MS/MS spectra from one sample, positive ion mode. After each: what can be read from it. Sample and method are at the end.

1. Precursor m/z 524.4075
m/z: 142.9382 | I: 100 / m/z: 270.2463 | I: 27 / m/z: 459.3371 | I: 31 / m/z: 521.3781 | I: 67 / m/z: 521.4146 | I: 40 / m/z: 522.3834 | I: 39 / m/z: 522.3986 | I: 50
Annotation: Tentative composition C27H59NO6P+. A better scan would help confirm this. Retention 7.6 min.

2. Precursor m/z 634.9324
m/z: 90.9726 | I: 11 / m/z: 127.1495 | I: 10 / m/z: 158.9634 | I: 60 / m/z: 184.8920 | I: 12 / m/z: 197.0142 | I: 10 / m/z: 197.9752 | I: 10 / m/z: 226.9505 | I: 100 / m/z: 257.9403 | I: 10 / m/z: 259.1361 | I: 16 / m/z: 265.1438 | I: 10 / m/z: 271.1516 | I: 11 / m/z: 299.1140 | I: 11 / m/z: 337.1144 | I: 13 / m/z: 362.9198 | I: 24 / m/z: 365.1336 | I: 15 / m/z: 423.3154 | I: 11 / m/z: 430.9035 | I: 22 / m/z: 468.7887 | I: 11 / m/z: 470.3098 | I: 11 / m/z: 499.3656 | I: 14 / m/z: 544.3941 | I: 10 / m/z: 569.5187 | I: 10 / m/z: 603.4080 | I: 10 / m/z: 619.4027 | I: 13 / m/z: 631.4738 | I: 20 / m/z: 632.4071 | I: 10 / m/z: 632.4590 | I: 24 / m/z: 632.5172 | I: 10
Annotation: Reads as inorganic or metal-containing ion. A better scan would help confirm this. Retention 9.5 min.

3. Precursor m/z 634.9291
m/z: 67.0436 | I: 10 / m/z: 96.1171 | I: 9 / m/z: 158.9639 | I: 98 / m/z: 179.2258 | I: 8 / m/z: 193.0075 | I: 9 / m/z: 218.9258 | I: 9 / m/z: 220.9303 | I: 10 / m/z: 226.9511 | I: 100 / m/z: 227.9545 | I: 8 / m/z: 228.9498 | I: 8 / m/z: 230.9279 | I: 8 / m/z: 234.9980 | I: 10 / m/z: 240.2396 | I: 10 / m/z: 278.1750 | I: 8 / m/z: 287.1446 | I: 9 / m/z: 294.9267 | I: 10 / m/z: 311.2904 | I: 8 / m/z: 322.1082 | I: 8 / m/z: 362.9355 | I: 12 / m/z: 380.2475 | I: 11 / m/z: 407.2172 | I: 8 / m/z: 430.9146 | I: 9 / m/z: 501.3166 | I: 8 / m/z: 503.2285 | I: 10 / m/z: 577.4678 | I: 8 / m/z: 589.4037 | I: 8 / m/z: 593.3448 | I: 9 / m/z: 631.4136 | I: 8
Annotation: Reads as inorganic or metal-containing ion. A better scan would help confirm this. Retention 9.5 min.

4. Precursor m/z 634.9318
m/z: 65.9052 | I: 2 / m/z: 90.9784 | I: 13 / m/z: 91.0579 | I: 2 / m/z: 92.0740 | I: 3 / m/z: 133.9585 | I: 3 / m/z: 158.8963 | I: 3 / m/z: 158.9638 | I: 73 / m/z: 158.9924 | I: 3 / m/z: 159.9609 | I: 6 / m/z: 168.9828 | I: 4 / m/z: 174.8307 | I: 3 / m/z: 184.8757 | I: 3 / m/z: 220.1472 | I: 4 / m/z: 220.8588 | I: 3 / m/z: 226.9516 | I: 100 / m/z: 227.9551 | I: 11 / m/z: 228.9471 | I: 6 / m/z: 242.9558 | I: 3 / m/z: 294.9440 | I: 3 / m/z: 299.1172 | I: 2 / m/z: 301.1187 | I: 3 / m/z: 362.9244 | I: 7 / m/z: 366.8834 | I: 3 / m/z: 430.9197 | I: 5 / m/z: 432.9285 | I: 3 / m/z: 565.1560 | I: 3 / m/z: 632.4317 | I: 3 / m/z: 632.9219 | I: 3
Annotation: Reads as inorganic or metal-containing ion. Retention 9.6 min.

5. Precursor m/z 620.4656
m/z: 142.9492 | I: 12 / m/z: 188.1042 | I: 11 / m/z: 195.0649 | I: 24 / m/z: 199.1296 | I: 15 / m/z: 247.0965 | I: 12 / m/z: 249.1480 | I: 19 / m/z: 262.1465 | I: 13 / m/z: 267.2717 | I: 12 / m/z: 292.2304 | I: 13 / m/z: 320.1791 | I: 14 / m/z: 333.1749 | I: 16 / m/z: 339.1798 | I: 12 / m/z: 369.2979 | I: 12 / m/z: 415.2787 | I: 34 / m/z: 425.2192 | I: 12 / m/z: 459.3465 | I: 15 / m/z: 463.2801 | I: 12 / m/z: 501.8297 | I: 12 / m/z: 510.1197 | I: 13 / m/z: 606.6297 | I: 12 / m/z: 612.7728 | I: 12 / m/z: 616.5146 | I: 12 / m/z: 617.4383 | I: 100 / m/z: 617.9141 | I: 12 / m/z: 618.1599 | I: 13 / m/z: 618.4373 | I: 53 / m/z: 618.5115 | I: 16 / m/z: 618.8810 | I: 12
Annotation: Tentative composition C33H67NO7P+. Retention 7.7 min.

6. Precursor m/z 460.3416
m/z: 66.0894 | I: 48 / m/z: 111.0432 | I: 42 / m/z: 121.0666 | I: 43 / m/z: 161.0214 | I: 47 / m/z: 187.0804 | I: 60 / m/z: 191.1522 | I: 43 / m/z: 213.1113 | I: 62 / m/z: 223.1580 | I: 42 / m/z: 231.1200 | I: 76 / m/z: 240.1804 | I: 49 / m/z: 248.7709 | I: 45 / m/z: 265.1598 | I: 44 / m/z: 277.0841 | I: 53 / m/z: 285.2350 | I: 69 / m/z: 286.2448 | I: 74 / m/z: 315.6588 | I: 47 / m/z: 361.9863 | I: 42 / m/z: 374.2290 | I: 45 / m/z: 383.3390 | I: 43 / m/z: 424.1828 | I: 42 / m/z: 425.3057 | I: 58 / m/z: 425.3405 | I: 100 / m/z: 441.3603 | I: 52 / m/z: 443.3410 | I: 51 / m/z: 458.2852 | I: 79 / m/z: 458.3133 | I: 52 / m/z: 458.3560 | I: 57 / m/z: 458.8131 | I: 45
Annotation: Tentative composition C28H46NO4+. Retention 6.7 min.

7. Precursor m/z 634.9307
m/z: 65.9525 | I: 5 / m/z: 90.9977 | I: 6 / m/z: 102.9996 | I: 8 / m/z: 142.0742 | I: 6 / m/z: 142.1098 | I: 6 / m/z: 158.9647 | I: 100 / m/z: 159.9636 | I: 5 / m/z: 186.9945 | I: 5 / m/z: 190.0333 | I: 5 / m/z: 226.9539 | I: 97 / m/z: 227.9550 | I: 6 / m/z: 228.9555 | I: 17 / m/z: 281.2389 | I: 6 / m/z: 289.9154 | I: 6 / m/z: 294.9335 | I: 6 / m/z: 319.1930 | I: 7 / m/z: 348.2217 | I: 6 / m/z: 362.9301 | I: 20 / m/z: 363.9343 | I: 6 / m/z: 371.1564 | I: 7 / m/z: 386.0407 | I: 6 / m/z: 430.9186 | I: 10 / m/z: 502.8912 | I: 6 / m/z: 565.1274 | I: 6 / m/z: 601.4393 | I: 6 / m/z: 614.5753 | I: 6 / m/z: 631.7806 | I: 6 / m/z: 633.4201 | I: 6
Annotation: Reads as inorganic or metal-containing ion. Retention 9.6 min.

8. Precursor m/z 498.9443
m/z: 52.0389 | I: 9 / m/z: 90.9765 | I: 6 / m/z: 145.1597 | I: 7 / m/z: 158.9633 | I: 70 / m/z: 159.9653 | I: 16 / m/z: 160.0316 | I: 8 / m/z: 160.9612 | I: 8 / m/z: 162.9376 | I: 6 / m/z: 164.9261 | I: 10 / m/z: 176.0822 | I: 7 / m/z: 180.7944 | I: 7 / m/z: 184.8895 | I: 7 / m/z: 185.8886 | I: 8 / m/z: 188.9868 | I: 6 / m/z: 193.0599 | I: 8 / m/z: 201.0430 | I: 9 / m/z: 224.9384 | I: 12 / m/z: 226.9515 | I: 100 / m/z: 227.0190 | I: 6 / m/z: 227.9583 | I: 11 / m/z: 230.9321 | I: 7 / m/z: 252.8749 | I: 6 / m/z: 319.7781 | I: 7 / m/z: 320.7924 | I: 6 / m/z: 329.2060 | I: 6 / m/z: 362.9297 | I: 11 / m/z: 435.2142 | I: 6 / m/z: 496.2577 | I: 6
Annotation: Reads as inorganic or metal-containing ion. Retention 9.6 min.

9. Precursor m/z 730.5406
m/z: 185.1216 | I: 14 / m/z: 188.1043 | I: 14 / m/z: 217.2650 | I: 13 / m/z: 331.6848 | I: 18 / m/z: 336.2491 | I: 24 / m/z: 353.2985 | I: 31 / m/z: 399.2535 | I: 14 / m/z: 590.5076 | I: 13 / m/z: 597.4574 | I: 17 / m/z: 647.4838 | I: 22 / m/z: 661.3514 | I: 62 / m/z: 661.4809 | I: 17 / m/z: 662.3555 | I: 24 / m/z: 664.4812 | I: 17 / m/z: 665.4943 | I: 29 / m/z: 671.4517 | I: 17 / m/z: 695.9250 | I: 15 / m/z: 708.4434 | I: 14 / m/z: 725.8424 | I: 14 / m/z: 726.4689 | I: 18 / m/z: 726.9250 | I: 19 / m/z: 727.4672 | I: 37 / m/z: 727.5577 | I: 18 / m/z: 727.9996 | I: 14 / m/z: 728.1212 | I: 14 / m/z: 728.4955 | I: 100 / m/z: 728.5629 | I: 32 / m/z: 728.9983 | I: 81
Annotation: Tentative composition C40H77NO8P+. Retention 7.6 min.

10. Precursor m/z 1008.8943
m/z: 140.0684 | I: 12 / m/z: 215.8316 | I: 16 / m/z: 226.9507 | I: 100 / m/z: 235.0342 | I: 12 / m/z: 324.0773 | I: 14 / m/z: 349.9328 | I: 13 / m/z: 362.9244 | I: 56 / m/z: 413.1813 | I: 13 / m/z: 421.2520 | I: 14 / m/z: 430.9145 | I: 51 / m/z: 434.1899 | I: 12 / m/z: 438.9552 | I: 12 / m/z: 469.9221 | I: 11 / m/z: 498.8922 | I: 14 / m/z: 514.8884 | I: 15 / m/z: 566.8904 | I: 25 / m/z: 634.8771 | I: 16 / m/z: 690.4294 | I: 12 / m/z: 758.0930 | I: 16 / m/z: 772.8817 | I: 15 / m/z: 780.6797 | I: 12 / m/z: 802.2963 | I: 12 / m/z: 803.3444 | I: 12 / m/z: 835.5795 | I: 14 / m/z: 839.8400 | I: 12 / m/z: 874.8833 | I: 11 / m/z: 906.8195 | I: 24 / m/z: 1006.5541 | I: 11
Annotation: Tentative composition C65H118NO6+. Some main peaks are unassigned, so the spectrum may be mixed. Retention 9.7 min.

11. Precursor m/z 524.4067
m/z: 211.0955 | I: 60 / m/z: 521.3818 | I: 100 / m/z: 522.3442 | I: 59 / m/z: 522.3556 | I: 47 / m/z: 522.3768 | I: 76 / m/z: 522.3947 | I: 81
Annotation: Tentative composition C27H59NO6P+. Retention 7.6 min.

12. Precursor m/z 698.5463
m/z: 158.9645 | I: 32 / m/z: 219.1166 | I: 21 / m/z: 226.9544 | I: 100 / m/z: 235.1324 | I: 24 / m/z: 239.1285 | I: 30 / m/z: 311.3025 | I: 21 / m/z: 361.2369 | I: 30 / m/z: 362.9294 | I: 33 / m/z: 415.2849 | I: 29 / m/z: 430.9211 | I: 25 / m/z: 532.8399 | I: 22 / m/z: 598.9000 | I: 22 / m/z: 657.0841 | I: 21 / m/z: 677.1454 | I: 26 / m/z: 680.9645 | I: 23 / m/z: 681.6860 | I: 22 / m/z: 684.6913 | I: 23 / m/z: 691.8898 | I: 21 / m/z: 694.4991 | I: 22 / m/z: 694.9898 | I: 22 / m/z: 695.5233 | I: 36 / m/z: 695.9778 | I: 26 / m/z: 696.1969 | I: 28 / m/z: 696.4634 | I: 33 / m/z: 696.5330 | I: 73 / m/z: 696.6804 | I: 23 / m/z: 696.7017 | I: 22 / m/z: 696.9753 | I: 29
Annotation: Reads as inorganic or metal-containing ion. Retention 8.8 min.

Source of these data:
Source given for the study: LapTop
Acquired on: maXis
Study design: 47 runs from 96-well plate positions, measured on a maXis instrument.
Title: LapTop v2
